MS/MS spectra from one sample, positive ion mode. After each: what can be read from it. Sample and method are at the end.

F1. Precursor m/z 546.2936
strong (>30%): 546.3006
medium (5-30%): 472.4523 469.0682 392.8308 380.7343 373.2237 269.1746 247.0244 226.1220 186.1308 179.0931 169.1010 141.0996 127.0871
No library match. No confident formula. By mass alone: 169.1010 C13H13+, 127.0871 C6H11N2O+. Eluted at 1.9 min.

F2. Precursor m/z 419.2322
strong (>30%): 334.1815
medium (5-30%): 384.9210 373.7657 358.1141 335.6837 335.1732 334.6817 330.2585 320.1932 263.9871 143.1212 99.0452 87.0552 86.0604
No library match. No confident formula. By mass alone: 87.0552 C3H7N2O+, 86.0604 C4H8NO+. Eluted at 2.0 min.

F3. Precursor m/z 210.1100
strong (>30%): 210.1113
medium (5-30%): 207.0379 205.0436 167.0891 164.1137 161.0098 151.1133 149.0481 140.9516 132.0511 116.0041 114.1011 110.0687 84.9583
The ion is C9H17NNaO3+. This ion alone may not settle the call. Eluted at 2.5 min.

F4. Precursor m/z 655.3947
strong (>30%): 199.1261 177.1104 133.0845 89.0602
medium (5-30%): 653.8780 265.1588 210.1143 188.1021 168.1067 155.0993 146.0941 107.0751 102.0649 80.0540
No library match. No confident formula. By mass alone: 89.0602 C4H9O2+. Commonly read as 89.0602 (polyethylene glycol unit), though other structures fit. Eluted at 4.1 min.

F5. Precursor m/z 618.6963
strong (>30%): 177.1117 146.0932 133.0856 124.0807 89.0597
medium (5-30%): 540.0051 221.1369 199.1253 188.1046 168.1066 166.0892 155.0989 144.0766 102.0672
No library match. No confident formula. By mass alone: 144.0766 C5H10N3O2+, 89.0597 C4H9O2+. Commonly read as 89.0597 (polyethylene glycol unit), though other structures fit. Eluted at 4.3 min.

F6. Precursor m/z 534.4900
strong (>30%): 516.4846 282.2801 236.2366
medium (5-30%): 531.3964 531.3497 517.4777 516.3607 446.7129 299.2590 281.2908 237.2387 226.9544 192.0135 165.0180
Tentatively the lipid Cer 34:3;O2 (C34H63NO3, [M+H]+). Eluted at 8.9 min.

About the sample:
Source: Homo sapiens
MS platform: impact
Sample: extract: ethanol-water (9:1); material: feces; method: C18 reverse phase, ESI positive, Maxis Impact HD; time: day 6; clinical group: healthy
Title: Malawi Legume Study
